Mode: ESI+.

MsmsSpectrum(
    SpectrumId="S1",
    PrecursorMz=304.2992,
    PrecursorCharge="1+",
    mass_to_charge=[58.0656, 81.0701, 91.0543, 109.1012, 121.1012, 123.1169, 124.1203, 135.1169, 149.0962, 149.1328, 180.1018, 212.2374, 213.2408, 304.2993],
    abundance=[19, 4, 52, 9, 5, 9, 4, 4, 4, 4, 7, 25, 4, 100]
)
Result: Best ion formula, uncertain: C21H38N+. This scan alone may not settle the call. Estimated probability 0.84. Eluted at 5.2 min.
Candidates, with the chance of each: 0.08 Benzododecinium, CCCCCCCCCCCC[N+](C)(C)Cc1ccccc1 as [M]+ | 0.03 CCC1CCC2C3CCC4CC(N)CCC4(C)C3CCC12C as [M+H]+ | 0.89 something else
Peak assignments: 304.2993 C21H38N+ (precursor) | 212.2374 C14H30N+ loss of C7H8 | 149.1328 C11H17+ | 135.1169 C10H15+ | 123.1169 C9H15+ | 121.1012 C9H13+ | 109.1012 C8H13+ | 91.0543 C7H7+ | 81.0701 C6H9+ | 58.0656 C3H8N+

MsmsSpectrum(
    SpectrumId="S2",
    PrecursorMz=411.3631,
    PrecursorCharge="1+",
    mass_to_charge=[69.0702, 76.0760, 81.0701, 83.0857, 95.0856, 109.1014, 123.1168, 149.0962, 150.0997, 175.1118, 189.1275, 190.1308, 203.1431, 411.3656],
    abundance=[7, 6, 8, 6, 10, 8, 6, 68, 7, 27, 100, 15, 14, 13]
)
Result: Tentatively CC(C)=CCCC(C)CCCC(C)=CCCC1(C)CCc2cc(C)c(C)c(C)c2O1 or a related isomer (C29H46O, [M+H]+). Likely class: Prenol lipids. Estimated probability 0.51. Eluted at 5.2 min.
Candidates, with the chance of each: 0.09 CC(C)=CCCC(C)CCCC(C)=CCCC1(C)CCc2cc(C)c(C)c(C)c2O1 as [M+H]+ | 0.06 CC(C)=CCCC(C)CCCC(C)CCCC1(C)CCc2c(C)c(O)c(C)c(C)c2O1 as [M+H-H2O]+ | 0.03 CC(C)=CCCC(C)CCCC(C)=CCCC1(C)CCc2c(C)cc(C)c(C)c2O1 as [M+H]+ (in silico) | 0.82 something else
Peak assignments: 411.3656 C29H47O+ (precursor) | 203.1431 C14H19O+ | 189.1275 C13H17O+ | 175.1118 C12H15O+ | 149.0962 C10H13O+ | 123.1168 C9H15+ | 109.1014 C8H13+ | 95.0856 C7H11+ | 83.0857 C6H11+ | 81.0701 C6H9+ | 69.0702 C5H9+

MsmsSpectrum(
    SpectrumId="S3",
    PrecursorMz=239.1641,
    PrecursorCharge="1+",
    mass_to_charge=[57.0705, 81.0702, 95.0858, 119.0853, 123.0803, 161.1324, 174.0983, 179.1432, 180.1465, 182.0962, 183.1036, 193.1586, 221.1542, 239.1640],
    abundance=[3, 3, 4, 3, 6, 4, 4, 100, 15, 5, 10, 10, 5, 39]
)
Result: Tentatively 3,4-Dimethyl-5-pentyl-2-furanpropanoic acid, CCCCCc1oc(CCC(=O)O)c(C)c1C or a related isomer (C14H22O3, [M+H]+). Estimated probability 0.54. Eluted at 5.2 min.
Candidates for C14H22O3 [M+H]+, with the chance of each: 0.42 3,4-Dimethyl-5-pentyl-2-furanpropanoic acid, CCCCCc1oc(CCC(=O)O)c(C)c1C | 0.58 something else
Peak assignments: 239.1640 C14H23O3+ (precursor) | 221.1542 C14H21O2+ loss of H2O | 193.1586 C13H21O+ loss of CH2O2 | 179.1432 C12H19O+ loss of C2H4O2 | 161.1324 C12H17+ loss of C2H6O3 | 123.0803 C8H11O+

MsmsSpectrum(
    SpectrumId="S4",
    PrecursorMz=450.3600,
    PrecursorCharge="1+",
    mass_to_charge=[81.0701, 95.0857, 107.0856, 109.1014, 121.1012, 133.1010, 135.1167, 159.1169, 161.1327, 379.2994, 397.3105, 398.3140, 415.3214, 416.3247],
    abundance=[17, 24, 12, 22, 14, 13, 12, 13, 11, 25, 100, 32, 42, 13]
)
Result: C27H48NO4+; most likely C27H44O4 as [M+NH4]+. No structure assigned. Likely class: Steroids and steroid derivatives. Estimated probability 0.88. Eluted at 5.2 min.
Candidates for C27H44O4 [M+NH4]+, with the chance of each: 0.17 3beta,7alpha-Dihydroxy-5-cholestenoate, CC(CCCC(C)C1CCC2C3C(O)C=C4CC(O)CCC4(C)C3CCC12C)C(=O)O | 0.03 CC(CCCC(C)C1CCC2C3=CCC4CC(O)CCC4(C)C3CC(O)C21C)C(=O)O (in silico) | 0.80 something else
Peak assignments: 415.3214 C27H43O3+ loss of H2O + NH3 | 397.3105 C27H41O2+ loss of 2 H2O + NH3 | 379.2994 C27H39O+ loss of H9NO3 | 161.1327 C12H17+ | 159.1169 C12H15+ | 135.1167 C10H15+ | 133.1010 C10H13+ | 121.1012 C9H13+ | 109.1014 C8H13+ | 107.0856 C8H11+ | 95.0857 C7H11+ | 81.0701 C6H9+

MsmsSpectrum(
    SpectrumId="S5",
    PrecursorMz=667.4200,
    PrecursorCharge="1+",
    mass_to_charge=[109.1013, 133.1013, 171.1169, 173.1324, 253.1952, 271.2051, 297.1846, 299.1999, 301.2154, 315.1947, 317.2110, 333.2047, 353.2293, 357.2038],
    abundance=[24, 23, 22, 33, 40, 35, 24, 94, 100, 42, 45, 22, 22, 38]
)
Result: Low-mass fragments fit 173.1324 C13H17+, 171.1169 C13H15+, 133.1013 C10H13+, 109.1013 C8H13+. Eluted at 5.2 min.

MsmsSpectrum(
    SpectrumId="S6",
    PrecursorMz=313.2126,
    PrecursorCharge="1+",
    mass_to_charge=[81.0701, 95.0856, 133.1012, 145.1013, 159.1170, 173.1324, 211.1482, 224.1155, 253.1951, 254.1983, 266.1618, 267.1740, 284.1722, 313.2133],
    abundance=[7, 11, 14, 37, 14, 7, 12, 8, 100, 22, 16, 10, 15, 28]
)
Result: Low-mass fragments fit 173.1324 C13H17+, 159.1170 C12H15+, 145.1013 C11H13+, 133.1012 C10H13+, 95.0856 C7H11+, 81.0701 C6H9+. Eluted at 5.2 min.

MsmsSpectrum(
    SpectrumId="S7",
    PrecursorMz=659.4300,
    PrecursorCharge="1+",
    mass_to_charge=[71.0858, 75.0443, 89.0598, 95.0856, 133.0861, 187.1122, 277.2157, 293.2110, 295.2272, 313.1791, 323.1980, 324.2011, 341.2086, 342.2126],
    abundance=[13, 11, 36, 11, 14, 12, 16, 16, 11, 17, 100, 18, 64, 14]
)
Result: Low-mass fragments fit 95.0856 C7H11+, 89.0598 C4H9O2+, 75.0443 C3H7O2+, 71.0858 C5H11+. Commonly read as 89.0598 (polyethylene glycol unit), though other structures fit. Candidate ion formulas, none certain: C35H64O9P+ (score 0.15, explains 100%). Eluted at 5.2 min.

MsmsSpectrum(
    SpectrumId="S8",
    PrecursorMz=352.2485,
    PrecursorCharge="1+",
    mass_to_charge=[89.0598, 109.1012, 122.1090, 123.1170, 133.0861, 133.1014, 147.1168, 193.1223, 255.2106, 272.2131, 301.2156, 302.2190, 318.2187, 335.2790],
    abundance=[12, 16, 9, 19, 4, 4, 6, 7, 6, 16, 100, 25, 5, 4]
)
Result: Best ion formula, uncertain: C20H34NO4+. Eluted at 5.2 min.

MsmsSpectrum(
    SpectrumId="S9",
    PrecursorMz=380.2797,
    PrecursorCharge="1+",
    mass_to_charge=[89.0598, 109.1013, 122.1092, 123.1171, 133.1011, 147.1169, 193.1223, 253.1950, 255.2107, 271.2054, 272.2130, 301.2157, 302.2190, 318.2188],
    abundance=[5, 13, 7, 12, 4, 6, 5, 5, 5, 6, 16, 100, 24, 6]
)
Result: C22H38NO4+; most likely C22H34O4 as [M+NH4]+. No structure assigned. Likely class: Prenol lipids. Estimated probability 0.83. Eluted at 5.2 min.
Peak assignments: 301.2157 C20H29O2+ loss of C2H9NO2 | 272.2130 C19H28O+• | 271.2054 C19H27O+ | 255.2107 C19H27+ | 253.1950 C19H25+ | 193.1223 C12H17O2+ | 147.1169 C11H15+ | 133.1011 C10H13+ | 123.1171 C9H15+ | 109.1013 C8H13+

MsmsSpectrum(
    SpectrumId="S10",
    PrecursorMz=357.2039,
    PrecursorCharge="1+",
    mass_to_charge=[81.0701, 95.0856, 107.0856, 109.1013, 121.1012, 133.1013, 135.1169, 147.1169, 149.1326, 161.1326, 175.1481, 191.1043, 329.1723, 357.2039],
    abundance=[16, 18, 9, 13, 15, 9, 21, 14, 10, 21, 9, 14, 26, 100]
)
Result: C20H30NaO4+; most likely C20H30O4 as [M+Na]+. No structure assigned. Estimated probability 0.75. Eluted at 5.2 min.
Peak assignments: 357.2039 C20H30NaO4+ (precursor) | 329.1723 C18H26NaO4+ loss of C2H4 | 191.1043 C10H16NaO2+ | 175.1481 C13H19+ | 161.1326 C12H17+ | 149.1326 C11H17+ | 147.1169 C11H15+ | 135.1169 C10H15+ | 133.1013 C10H13+ | 121.1012 C9H13+ | 109.1013 C8H13+ | 107.0856 C8H11+ | 95.0856 C7H11+ | 81.0701 C6H9+

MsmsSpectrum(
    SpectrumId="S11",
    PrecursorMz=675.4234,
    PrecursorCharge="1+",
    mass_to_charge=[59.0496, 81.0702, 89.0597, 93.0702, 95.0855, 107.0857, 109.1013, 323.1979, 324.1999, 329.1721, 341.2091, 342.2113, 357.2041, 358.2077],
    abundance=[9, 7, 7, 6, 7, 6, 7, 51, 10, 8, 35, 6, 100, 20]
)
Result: Low-mass fragments fit 109.1013 C8H13+, 107.0857 C8H11+, 95.0855 C7H11+, 93.0702 C7H9+, 89.0597 C4H9O2+, 81.0702 C6H9+, 59.0496 C3H7O+. Candidate ion formulas, none certain: C35H64O10P+ (score 0.15, explains 100%). Eluted at 5.2 min.

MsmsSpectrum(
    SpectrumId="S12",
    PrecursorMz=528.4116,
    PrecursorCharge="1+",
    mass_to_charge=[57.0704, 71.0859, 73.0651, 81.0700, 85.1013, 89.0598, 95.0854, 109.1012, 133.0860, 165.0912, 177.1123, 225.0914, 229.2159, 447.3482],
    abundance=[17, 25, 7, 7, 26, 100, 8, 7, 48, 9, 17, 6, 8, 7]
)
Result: Tentatively CCCCCCCCCCOCCOCCOCCOCCOCCOCCOCCOCCO or a related isomer (C26H54O9, [M+NH4]+). Likely class: Organooxygen compounds. Estimated probability 0.68. Eluted at 5.2 min.
Candidates for C26H54O9 [M+NH4]+, with the chance of each: 0.68 CCCCCCCCCCOCCOCCOCCOCCOCCOCCOCCOCCO | 0.32 something else
Peak assignments: 229.2159 C14H29O2+ | 177.1123 C8H17O4+ | 165.0912 C10H13O2+ | 133.0860 C6H13O3+ | 109.1012 C8H13+ | 95.0854 C7H11+ | 89.0598 C4H9O2+ | 85.1013 C6H13+ | 81.0700 C6H9+ | 73.0651 C4H9O+ | 71.0859 C5H11+ | 57.0704 C4H9+

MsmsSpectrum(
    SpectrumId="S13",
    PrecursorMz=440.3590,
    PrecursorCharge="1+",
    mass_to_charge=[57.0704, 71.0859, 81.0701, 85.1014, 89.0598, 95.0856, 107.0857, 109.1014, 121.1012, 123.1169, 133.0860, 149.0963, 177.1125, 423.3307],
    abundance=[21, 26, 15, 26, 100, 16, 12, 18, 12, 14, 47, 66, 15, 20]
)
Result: C22H50NO7+; most likely C22H46O7 as [M+NH4]+. No structure assigned. Likely class: Organooxygen compounds. This scan alone may not settle the call. Estimated probability 0.93. Eluted at 5.2 min.
Candidates for C22H46O7 [M+NH4]+, with the chance of each: 0.41 CCCCCCCCCCOCCOCCOCCOCCOCCOCCO | 0.05 CC(C)CCCCCCCOCCOCCOCCOCCOCCOCCO | 0.54 something else
Peak assignments: 423.3307 C22H47O7+ loss of NH3 | 177.1125 C8H17O4+ | 149.0963 C10H13O+ | 133.0860 C6H13O3+ | 123.1169 C9H15+ | 121.1012 C9H13+ | 109.1014 C8H13+ | 107.0857 C8H11+ | 95.0856 C7H11+ | 89.0598 C4H9O2+ | 85.1014 C6H13+ | 81.0701 C6H9+ | 71.0859 C5H11+ | 57.0704 C4H9+

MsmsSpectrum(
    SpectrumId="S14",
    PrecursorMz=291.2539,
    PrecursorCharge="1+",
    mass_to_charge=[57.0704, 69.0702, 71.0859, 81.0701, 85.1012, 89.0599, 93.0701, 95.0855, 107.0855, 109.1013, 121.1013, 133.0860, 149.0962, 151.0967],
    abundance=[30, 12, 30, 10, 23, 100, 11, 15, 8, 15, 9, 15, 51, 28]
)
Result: Tentatively 2-[2-(2-decoxyethoxy)ethoxy]ethanol, CCCCCCCCCCOCCOCCOCCO or a related isomer (C16H34O4, [M+H]+). Likely class: Organooxygen compounds. Estimated probability 0.57. Eluted at 5.2 min.
Candidates for C16H34O4 [M+H]+, with the chance of each: 0.57 2-[2-(2-decoxyethoxy)ethoxy]ethanol, CCCCCCCCCCOCCOCCOCCO | 0.43 something else
Peak assignments: 151.0967 C6H15O4+ | 121.1013 C9H13+ | 109.1013 C8H13+ | 107.0855 C8H11+ | 95.0855 C7H11+ | 93.0701 C7H9+ | 85.1012 C6H13+ | 81.0701 C6H9+ | 71.0859 C5H11+ | 69.0702 C5H9+ | 57.0704 C4H9+

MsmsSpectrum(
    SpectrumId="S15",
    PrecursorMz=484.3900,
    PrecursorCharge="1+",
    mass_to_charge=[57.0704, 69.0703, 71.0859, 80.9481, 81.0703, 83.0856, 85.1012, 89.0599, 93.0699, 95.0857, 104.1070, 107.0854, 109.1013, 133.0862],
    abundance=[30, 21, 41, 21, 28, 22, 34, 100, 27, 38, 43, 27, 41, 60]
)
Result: Low-mass fragments fit 109.1013 C8H13+, 107.0854 C8H11+, 104.1070 C5H14NO+, 95.0857 C7H11+, 93.0699 C7H9+, 89.0599 C4H9O2+, 85.1012 C6H13+, 83.0856 C6H11+, 81.0703 C6H9+, 71.0859 C5H11+, 69.0703 C5H9+, 57.0704 C4H9+. Commonly read as 104.1070 (choline), 89.0599 (polyethylene glycol unit), though other structures fit. Eluted at 5.2 min.

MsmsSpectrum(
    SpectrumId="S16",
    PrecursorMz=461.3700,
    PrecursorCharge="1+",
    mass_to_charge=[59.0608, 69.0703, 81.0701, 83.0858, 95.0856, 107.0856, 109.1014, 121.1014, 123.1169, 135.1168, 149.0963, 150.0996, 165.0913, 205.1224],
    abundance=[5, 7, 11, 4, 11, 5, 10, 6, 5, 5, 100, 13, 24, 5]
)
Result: Low-mass fragments fit 135.1168 C10H15+, 121.1014 C9H13+, 109.1014 C8H13+, 107.0856 C8H11+, 95.0856 C7H11+, 81.0701 C6H9+, 69.0703 C5H9+. Candidate ion formulas, none certain: C23H49N4O5+ (score 0.13, explains 97%). Eluted at 5.3 min.

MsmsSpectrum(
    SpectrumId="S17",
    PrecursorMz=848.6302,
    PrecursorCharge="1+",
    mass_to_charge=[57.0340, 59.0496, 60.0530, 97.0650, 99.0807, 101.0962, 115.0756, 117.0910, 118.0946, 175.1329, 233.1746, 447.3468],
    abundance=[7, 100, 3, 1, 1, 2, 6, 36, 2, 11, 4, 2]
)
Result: [M+NH4]+ of C42H86O15, probably CC(O)COC(C)COC(C)COC(C)COC(C)COC(C)COC(C)COC(C)COC(C)COC(C)COC(C)COC(C)COC(C)COC(C)CO. Likely class: Organooxygen compounds. Estimated probability 0.78. Eluted at 5.3 min.
Candidates for C42H86O15 [M+NH4]+, with the chance of each: 0.78 CC(O)COC(C)COC(C)COC(C)COC(C)COC(C)COC(C)COC(C)COC(C)COC(C)COC(C)COC(C)COC(C)COC(C)CO | 0.22 something else
Peak assignments: 233.1746 C12H25O4+ | 175.1329 C9H19O3+ | 117.0910 C6H13O2+ | 115.0756 C6H11O2+ | 59.0496 C3H7O+ | 57.0340 C3H5O+

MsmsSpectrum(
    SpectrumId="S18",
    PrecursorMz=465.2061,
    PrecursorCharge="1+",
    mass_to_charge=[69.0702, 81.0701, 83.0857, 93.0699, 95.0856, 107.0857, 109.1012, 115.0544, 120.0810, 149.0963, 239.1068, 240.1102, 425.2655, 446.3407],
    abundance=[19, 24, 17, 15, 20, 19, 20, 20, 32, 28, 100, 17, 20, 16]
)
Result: Low-mass fragments fit 120.0810 C8H10N+, 115.0544 C9H7+, 109.1012 C8H13+, 107.0857 C8H11+, 95.0856 C7H11+, 93.0699 C7H9+, 83.0857 C6H11+, 81.0701 C6H9+, 69.0702 C5H9+. Commonly read as 120.0810 (phenylalanine immonium), though other structures fit. Candidate ion formulas, none certain: C19H33N2O11+ (score 0.10, explains 78%). Eluted at 5.3 min.

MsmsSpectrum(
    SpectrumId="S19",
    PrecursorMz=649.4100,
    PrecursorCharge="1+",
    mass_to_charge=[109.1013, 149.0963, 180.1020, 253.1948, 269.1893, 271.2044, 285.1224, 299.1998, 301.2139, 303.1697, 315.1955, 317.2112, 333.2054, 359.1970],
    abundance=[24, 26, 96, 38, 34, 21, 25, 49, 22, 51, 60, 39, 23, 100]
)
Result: Low-mass fragments fit 109.1013 C8H13+. Eluted at 5.3 min.

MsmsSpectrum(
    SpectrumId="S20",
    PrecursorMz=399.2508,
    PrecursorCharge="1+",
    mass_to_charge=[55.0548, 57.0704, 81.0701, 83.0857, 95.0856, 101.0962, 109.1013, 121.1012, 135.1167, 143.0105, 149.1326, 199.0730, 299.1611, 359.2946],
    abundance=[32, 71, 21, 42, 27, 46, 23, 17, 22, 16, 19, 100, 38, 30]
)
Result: [M+H]+ of C18H39O7P; best candidate, uncertain: Tri(butoxyethyl)phosphate, CCCCOCCOP(=O)(OCCOCCCC)OCCOCCCC. Estimated probability 0.67. Eluted at 5.3 min.
Candidates for C18H39O7P [M+H]+, with the chance of each: 0.67 Tri(butoxyethyl)phosphate, CCCCOCCOP(=O)(OCCOCCCC)OCCOCCCC | 0.03 tris[2-(2-methylpropoxy)ethyl] phosphate, CC(C)COCCOP(=O)(OCCOCC(C)C)OCCOCC(C)C | 0.03 tris(2-butan-2-yloxyethyl) phosphate, CCC(C)OCCOP(=O)(OCCOC(C)CC)OCCOC(C)CC | 0.27 something else
Peak assignments: 299.1611 C12H28O6P+ | 199.0730 C6H16O5P+ | 149.1326 C11H17+ | 143.0105 C2H8O5P+ | 135.1167 C10H15+ | 121.1012 C9H13+ | 109.1013 C8H13+ | 101.0962 C6H13O+ | 95.0856 C7H11+ | 83.0857 C6H11+ | 81.0701 C6H9+ | 57.0704 C4H9+ | 55.0548 C4H7+

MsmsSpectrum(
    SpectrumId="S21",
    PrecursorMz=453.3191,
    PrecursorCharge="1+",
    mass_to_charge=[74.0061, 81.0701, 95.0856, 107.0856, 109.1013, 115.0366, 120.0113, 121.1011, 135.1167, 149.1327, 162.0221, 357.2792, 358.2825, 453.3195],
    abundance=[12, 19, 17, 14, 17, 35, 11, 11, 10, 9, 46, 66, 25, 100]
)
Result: Best ion formula, uncertain: C24H46NaO6+. This scan alone may not settle the call. Estimated probability 0.76. Eluted at 5.3 min.
Peak assignments: 453.3195 C24H46NaO6+ (precursor) | 357.2792 C24H37O2+ loss of H9NaO4 | 149.1327 C11H17+ | 135.1167 C10H15+ | 121.1011 C9H13+ | 115.0366 C3H8NaO3+ | 109.1013 C8H13+ | 107.0856 C8H11+ | 95.0856 C7H11+ | 81.0701 C6H9+

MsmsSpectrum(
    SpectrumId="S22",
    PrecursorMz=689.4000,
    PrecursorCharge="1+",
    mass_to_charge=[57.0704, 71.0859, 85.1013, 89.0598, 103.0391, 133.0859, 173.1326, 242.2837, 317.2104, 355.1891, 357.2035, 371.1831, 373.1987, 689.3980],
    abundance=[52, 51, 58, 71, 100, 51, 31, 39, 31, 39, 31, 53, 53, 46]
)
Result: Low-mass fragments fit 173.1326 C13H17+, 103.0391 C4H7O3+, 89.0598 C4H9O2+, 85.1013 C6H13+, 71.0859 C5H11+, 57.0704 C4H9+. Commonly read as 89.0598 (polyethylene glycol unit), though other structures fit. Eluted at 5.3 min.

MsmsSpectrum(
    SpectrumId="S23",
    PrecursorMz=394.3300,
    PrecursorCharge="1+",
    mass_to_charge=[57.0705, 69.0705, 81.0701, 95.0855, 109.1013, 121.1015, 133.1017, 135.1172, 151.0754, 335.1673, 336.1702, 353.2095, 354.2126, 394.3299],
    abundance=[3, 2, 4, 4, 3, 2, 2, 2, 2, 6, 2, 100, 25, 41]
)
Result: Best ion formula, uncertain: C22H45NNaO3+. This ion alone may not settle the call. Some main peaks are unassigned, so the spectrum may be mixed. Eluted at 5.3 min.

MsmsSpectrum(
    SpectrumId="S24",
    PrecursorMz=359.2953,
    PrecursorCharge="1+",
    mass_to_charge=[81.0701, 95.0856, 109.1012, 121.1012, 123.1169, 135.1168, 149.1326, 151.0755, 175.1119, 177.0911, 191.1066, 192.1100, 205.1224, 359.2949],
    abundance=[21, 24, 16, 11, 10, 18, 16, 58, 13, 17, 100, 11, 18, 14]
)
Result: Tentatively Lithocholic acid, CC(CCC(=O)O)C1CCC2C3CCC4CC(O)CCC4(C)C3CCC12C or a related isomer (C24H40O3, [M+H-H2O]+). Likely class: Steroids and steroid derivatives. Estimated probability 0.58. Eluted at 5.3 min.
Peak assignments: 359.2949 C24H39O2+ (precursor) | 205.1224 C13H17O2+ | 191.1066 C12H15O2+ | 177.0911 C11H13O2+ | 175.1119 C12H15O+ | 151.0755 C9H11O2+ | 149.1326 C11H17+ | 135.1168 C10H15+ | 123.1169 C9H15+ | 121.1012 C9H13+ | 109.1012 C8H13+ | 95.0856 C7H11+ | 81.0701 C6H9+

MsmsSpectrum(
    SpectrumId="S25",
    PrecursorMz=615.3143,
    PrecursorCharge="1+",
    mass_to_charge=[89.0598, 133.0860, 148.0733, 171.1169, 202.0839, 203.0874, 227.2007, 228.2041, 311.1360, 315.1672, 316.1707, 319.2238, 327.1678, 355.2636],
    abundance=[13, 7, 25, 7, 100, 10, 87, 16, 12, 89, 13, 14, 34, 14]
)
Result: C33H44N4NaO6+; most likely C33H44N4O6 as [M+Na]+. No structure assigned. Estimated probability 0.72. Eluted at 5.3 min.
Candidates for C33H44N4O6 [M+Na]+, with the chance of each: 0.30 Urobilinogen, CCC1=C(C)C(Cc2[nH]c(Cc3[nH]c(CC4NC(=O)C(C)=C4CC)c(C)c3CCC(=O)O)c(CCC(=O)O)c2C)NC1=O | 0.70 something else
Peak assignments: 355.2636 C24H35O2+ | 227.2007 C14H27O2+ | 202.0839 C10H13NNaO2+ | 171.1169 C13H15+ | 148.0733 C7H11NNaO+

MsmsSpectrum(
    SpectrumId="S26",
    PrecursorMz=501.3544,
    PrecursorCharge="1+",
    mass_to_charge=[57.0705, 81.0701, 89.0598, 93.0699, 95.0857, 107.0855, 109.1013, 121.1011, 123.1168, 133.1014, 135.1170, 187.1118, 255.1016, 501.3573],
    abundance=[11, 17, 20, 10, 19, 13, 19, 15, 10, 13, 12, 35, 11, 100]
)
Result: Best ion formula, uncertain: C31H49O5+. This scan alone may not settle the call. Estimated probability 0.61. Eluted at 5.3 min.
Peak assignments: 501.3573 C31H49O5+ (precursor) | 255.1016 C16H15O3+ | 187.1118 C13H15O+ | 135.1170 C10H15+ | 133.1014 C10H13+ | 123.1168 C9H15+ | 121.1011 C9H13+ | 109.1013 C8H13+ | 107.0855 C8H11+ | 95.0857 C7H11+ | 93.0699 C7H9+ | 81.0701 C6H9+ | 57.0705 C4H9+

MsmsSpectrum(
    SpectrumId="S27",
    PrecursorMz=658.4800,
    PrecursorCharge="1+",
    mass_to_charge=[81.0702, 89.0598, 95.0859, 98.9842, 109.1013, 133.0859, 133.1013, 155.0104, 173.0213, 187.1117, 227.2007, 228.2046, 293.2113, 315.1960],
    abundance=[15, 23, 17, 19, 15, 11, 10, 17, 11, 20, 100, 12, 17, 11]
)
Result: Low-mass fragments fit 133.1013 C10H13+, 109.1013 C8H13+, 95.0859 C7H11+, 89.0598 C4H9O2+, 81.0702 C6H9+. Commonly read as 89.0598 (polyethylene glycol unit), though other structures fit. Eluted at 5.3 min.

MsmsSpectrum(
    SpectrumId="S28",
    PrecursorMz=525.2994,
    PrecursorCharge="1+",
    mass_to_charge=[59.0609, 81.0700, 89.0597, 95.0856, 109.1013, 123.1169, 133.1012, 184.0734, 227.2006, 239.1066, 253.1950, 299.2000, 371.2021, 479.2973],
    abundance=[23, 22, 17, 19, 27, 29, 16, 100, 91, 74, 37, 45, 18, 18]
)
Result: Candidate ion formulas, none certain: C27H45N2O6S+ (score 0.70, explains 96%); C35H41O4+ (score 0.23, explains 95%). Under C27H45N2O6S+: fragment formulas: 371.2021 C18H31N2O4S+, 299.2000 C20H27O2+, 253.1950 C19H25+, 227.2006 C14H27O2+, 133.1012 C10H13+, 123.1169 C9H15+, 109.1013 C8H13+, 95.0856 C7H11+, 81.0700 C6H9+, 59.0609 C2H7N2+. Eluted at 5.4 min.

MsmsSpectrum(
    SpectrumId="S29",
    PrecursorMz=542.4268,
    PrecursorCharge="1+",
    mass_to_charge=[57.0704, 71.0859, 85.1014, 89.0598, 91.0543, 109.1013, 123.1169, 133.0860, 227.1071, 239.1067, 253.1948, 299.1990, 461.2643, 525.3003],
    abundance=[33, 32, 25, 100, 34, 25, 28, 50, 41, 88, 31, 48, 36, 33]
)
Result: Tentatively CCCCCCCCCCCOCCOCCOCCOCCOCCOCCOCCOCCO or a related isomer (C27H56O9, [M+NH4]+). Likely class: Organooxygen compounds. This scan alone may not settle the call. Estimated probability 0.51. Eluted at 5.4 min.
Candidates for C27H56O9 [M+NH4]+, with the chance of each: 0.37 CCCCCCCCCCCOCCOCCOCCOCCOCCOCCOCCOCCO | 0.63 something else
Peak assignments: 253.1948 C19H25+ | 133.0860 C6H13O3+ | 123.1169 C9H15+ | 109.1013 C8H13+ | 91.0543 C7H7+ | 89.0598 C4H9O2+ | 85.1014 C6H13+ | 71.0859 C5H11+ | 57.0704 C4H9+

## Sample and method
Species: Rattus norvegicus
Mass spectrometer: Q Exactive
Preparation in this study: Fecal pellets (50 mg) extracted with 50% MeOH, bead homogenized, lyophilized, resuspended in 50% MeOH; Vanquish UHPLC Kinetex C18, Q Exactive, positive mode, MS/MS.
Material: feces
Project: ONR RatStudy
